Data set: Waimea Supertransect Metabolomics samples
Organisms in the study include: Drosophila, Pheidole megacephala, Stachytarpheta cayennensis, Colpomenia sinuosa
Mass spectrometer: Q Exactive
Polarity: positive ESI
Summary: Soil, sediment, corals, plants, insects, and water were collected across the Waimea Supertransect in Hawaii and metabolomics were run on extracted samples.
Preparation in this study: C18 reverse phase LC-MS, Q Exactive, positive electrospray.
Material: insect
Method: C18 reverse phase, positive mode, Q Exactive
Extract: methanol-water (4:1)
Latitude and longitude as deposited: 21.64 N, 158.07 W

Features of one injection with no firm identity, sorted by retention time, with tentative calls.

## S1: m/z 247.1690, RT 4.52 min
strong (>30%): 81.0705 [C6H9+] 91.0548 [C7H7+] 124.0872 247.1687 [precursor]
medium (5-30%): 79.0550 [C6H7+] 93.0704 [C7H9+] 95.0499 [C6H7O+] 95.0862 [C7H11+] 105.0703 [C8H9+] 107.0495 [C7H7O+] 107.0859 [C8H11+] 109.0652 [C7H9O+] 117.0702 [C9H9+] 119.0860 [C9H11+] 121.0651 [C8H9O+] 121.1016 [C9H13+] 128.0626 129.0701 [C10H9+] 131.0857 [C10H11+] 133.1015 [C10H13+] 143.0858 [C11H11+] 145.1010 [C11H13+] 147.0805 [C10H11O+] 159.1165 [C12H15+ loss of C4H8O2] 169.1011 [C13H13+ loss of C3H10O2] 171.1168 [C13H15+ loss of C3H8O2] 211.1485 [C16H19+ loss of 2 H2O] 229.1590 [C16H21O+ loss of H2O]
Result: The ion is C16H23O2+.

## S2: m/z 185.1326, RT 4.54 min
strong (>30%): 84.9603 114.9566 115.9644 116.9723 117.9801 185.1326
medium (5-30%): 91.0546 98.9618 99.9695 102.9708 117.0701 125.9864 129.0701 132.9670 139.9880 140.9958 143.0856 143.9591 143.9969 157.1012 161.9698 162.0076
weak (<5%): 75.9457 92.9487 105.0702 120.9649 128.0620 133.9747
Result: The ion is C14H17+. Possibly formed in the source. Much of the strong signal is not assigned to this ion.

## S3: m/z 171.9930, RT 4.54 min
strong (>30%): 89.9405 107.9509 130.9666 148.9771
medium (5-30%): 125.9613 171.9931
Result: Reads as inorganic or metal-containing ion.

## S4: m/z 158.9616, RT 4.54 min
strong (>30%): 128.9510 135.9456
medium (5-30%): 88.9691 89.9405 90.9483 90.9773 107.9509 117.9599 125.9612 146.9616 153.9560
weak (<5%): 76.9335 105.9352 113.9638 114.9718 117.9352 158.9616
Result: Reads as inorganic or metal-containing ion.

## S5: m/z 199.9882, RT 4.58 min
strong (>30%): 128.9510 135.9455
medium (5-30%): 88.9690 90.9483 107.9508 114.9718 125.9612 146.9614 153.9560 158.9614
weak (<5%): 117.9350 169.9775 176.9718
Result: Reads as inorganic or metal-containing ion.

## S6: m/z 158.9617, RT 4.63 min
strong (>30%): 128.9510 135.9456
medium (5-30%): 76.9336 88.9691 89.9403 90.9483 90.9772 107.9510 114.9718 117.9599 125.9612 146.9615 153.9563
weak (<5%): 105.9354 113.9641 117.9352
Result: Reads as inorganic or metal-containing ion.

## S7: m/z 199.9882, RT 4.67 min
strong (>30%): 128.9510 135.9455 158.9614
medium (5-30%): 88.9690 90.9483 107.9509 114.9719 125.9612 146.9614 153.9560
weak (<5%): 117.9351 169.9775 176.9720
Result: Reads as inorganic or metal-containing ion.

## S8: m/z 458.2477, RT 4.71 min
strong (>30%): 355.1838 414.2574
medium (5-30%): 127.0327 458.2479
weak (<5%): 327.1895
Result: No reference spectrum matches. Candidate ion formulas, none certain: C25H36N3O3S+ (score 0.68, explains 91%). Top candidate: [M+H]+ of C25H35N3O3S. Under C25H36N3O3S+: fragments: 414.2574 C24H36N3OS+, 355.1838 C21H27N2OS+, 327.1895 C20H27N2S+, 127.0327 C5H7N2S+.

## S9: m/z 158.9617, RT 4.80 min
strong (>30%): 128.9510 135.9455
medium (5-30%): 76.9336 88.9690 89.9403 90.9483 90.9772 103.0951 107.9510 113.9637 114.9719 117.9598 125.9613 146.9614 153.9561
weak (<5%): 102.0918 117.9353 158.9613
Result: Reads as inorganic or metal-containing ion.

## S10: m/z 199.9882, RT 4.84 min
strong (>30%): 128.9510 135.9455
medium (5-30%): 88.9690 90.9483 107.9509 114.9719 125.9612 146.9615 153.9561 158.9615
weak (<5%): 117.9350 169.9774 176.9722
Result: Reads as inorganic or metal-containing ion.

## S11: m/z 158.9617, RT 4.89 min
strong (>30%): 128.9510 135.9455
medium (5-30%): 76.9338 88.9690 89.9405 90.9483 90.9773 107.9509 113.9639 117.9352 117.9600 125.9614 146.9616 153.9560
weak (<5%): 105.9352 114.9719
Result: Reads as inorganic or metal-containing ion.

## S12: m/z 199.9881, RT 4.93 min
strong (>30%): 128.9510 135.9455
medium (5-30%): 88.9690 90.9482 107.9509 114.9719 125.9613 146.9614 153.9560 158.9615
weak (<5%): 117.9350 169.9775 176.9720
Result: Reads as inorganic or metal-containing ion.

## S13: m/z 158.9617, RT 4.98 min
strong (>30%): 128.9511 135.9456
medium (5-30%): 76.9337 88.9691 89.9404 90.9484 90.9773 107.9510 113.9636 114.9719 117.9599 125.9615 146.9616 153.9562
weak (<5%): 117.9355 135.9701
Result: Reads as inorganic or metal-containing ion.

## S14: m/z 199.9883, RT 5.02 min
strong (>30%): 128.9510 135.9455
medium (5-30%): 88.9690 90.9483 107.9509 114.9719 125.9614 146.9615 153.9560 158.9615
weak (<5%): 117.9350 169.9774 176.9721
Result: Reads as inorganic or metal-containing ion.

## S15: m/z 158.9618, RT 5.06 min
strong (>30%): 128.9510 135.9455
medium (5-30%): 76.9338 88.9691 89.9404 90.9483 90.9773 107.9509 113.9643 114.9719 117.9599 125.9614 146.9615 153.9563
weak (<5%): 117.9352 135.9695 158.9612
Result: Reads as inorganic or metal-containing ion.

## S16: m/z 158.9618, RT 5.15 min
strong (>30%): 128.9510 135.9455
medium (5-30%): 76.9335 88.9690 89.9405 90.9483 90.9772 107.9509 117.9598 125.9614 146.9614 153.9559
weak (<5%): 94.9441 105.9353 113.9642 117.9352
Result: Reads as inorganic or metal-containing ion.

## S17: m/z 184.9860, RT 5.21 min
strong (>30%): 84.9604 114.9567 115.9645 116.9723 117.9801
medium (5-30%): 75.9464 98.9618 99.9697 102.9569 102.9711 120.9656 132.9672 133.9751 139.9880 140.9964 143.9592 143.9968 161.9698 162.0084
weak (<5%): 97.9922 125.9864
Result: Reads as inorganic or metal-containing ion.

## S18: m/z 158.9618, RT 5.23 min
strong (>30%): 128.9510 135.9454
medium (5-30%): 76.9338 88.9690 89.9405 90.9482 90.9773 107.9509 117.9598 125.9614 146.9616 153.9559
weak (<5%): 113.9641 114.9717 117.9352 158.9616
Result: Reads as inorganic or metal-containing ion.

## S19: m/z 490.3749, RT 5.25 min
strong (>30%): 104.1075 [C5H14NO+] 490.3742 [precursor]
medium (5-30%): 132.1021 [C6H14NO2+] 178.1076 [C7H16NO4+]
weak (<5%): 86.0971 [C5H12N+]
Result: [M+H]+ of C26H51NO7; probably LDGCC 16:0, CCCCCCCCCCCCCCCC(=O)OCC(O)COC(OCC[N+](C)(C)C)C(=O)[O-] or a near isomer.
Ranked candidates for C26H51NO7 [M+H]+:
LDGCC 16:0, CCCCCCCCCCCCCCCC(=O)OCC(O)COC(OCC[N+](C)(C)C)C(=O)[O-] 0.83
none of these 0.17
